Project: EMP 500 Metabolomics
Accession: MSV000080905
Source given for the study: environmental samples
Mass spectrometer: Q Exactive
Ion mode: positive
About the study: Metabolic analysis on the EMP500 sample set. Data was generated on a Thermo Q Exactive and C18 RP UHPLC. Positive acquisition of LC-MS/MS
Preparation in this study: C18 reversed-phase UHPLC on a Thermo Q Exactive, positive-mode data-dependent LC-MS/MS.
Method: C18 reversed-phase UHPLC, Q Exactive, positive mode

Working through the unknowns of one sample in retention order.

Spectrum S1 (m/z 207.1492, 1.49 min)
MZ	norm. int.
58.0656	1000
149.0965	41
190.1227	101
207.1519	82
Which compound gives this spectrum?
[M+H]+ of C12H18N2O; best candidate, uncertain: Norlidocaine, CCNCC(=O)Nc1c(C)cccc1C. Class: Carboxylic acids and derivatives.
Fragment ions: m/z 58.0656 C3H8N+ | m/z 149.0965 C10H13O+ loss of C2H6N2 | m/z 190.1227 C12H16NO+ loss of NH3
Structure candidates for C12H18N2O [M+H]+, most likely first: Norlidocaine, CCNCC(=O)Nc1c(C)cccc1C 0.60 | something else 0.40

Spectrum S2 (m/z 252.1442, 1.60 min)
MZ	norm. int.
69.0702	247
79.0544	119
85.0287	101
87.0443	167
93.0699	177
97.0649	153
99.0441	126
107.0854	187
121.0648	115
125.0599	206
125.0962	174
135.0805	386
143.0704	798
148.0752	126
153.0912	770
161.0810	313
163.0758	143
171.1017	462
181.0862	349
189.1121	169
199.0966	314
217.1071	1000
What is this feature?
Best ion formula, uncertain: C10H22NO6+.
Fragment ions: m/z 69.0702 C5H9+ | m/z 79.0544 C6H7+ | m/z 85.0287 C4H5O2+ | m/z 87.0443 C4H7O2+ | m/z 93.0699 C7H9+ | m/z 97.0649 C6H9O+ | m/z 99.0441 C5H7O2+ | m/z 107.0854 C8H11+ | m/z 121.0648 C8H9O+ | m/z 125.0599 C7H9O2+ | m/z 125.0962 C8H13O+ | m/z 135.0805 C9H11O+ | m/z 143.0704 C7H11O3+ | m/z 148.0752 C9H10NO+ | m/z 153.0912 C9H13O2+ loss of CH9NO4 | m/z 161.0810 C7H13O4+ loss of C3H9NO2 | m/z 163.0758 C10H11O2+ loss of H11NO4 | m/z 171.1017 C9H15O3+ loss of CH7NO3 | m/z 181.0862 C10H13O3+ loss of H9NO3 | m/z 189.1121 C9H17O4+ loss of CH5NO2 | m/z 199.0966 C10H15O4+ loss of 2 H2O + NH3 | m/z 217.1071 C10H17O5+ loss of H2O + NH3

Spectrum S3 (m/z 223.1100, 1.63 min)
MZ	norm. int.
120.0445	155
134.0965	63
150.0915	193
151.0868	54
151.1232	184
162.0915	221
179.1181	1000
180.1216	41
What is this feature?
Not annotated.

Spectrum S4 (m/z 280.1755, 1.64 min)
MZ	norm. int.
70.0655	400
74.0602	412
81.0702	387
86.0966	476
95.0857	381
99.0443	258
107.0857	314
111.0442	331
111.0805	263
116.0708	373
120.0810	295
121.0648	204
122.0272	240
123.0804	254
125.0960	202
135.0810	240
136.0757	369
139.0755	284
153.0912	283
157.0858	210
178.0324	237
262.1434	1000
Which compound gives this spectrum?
Best ion formula, uncertain: C12H26NO6+. Another ion of the same compound would help confirm this.
Fragment ions: m/z 70.0655 C4H8N+ | m/z 74.0602 C3H8NO+ | m/z 81.0702 C6H9+ | m/z 86.0966 C5H12N+ | m/z 95.0857 C7H11+ | m/z 99.0443 C5H7O2+ | m/z 107.0857 C8H11+ | m/z 111.0442 C6H7O2+ | m/z 111.0805 C7H11O+ | m/z 116.0708 C5H10NO2+ | m/z 120.0810 C8H10N+ | m/z 121.0648 C8H9O+ | m/z 123.0804 C8H11O+ | m/z 125.0960 C8H13O+ | m/z 135.0810 C9H11O+ | m/z 136.0757 C8H10NO+ | m/z 139.0755 C8H11O2+ | m/z 153.0912 C9H13O2+

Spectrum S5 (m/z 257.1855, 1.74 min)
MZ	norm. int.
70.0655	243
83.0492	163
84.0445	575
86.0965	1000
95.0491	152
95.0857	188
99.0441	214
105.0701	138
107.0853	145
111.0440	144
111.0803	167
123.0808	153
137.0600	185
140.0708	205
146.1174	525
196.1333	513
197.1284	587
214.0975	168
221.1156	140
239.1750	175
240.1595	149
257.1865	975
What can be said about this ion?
A weak lead: FA 8:1 amide of ornithine, C13H24N2O3, [M+H]+.
Fragment ions: m/z 70.0655 C4H8N+ | m/z 83.0492 C5H7O+ | m/z 84.0445 C4H6NO+ | m/z 86.0965 C5H12N+ | m/z 95.0491 C6H7O+ | m/z 95.0857 C7H11+ | m/z 99.0441 C5H7O2+ | m/z 105.0701 C8H9+ | m/z 107.0853 C8H11+ | m/z 111.0440 C6H7O2+ | m/z 111.0803 C7H11O+ | m/z 123.0808 C8H11O+ | m/z 137.0600 C8H9O2+ | m/z 140.0708 C7H10NO2+ | m/z 146.1174 C7H16NO2+ | m/z 196.1333 C11H18NO2+ loss of C2H7NO | m/z 197.1284 C10H17N2O2+ loss of C3H8O | m/z 239.1750 C13H23N2O2+ loss of H2O | m/z 240.1595 C13H22NO3+ loss of NH3 | m/z 257.1865 precursor

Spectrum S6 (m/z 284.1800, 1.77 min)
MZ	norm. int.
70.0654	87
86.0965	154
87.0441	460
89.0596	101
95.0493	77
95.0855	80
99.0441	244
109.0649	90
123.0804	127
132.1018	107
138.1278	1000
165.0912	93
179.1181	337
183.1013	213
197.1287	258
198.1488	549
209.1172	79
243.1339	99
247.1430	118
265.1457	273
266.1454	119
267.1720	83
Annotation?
Small ions: 138.1278 C9H16N+, 123.0804 C8H11O+, 109.0649 C7H9O+, 95.0855 C7H11+, 95.0493 C6H7O+, 89.0596 C4H9O2+, 86.0965 C5H12N+, 70.0654 C4H8N+.

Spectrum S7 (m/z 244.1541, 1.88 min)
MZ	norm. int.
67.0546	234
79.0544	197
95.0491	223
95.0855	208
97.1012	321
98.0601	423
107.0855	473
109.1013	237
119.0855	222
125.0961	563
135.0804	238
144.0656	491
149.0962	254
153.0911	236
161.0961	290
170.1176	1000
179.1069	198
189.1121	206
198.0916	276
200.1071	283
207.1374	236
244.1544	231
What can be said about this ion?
Best ion formula, uncertain: C12H22NO4+.
Fragment ions: m/z 67.0546 C5H7+ | m/z 79.0544 C6H7+ | m/z 95.0491 C6H7O+ | m/z 95.0855 C7H11+ | m/z 97.1012 C7H13+ | m/z 98.0601 C5H8NO+ | m/z 107.0855 C8H11+ | m/z 109.1013 C8H13+ | m/z 119.0855 C9H11+ | m/z 125.0961 C8H13O+ | m/z 135.0804 C9H11O+ | m/z 144.0656 C6H10NO3+ | m/z 149.0962 C10H13O+ loss of C2H9NO3 | m/z 153.0911 C9H13O2+ loss of C3H9NO2 | m/z 161.0961 C11H13O+ loss of CH9NO3 | m/z 170.1176 C9H16NO2+ loss of C3H6O2 | m/z 179.1069 C11H15O2+ loss of CH7NO2 | m/z 189.1121 C9H17O4+ loss of C3H5N | m/z 244.1544 precursor

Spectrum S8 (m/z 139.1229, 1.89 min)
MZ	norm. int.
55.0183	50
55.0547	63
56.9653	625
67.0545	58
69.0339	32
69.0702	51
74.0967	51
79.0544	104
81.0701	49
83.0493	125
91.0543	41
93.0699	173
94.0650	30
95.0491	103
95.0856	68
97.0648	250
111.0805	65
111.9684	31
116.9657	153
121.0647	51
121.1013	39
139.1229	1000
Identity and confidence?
Best ion formula, uncertain: C8H15N2+.
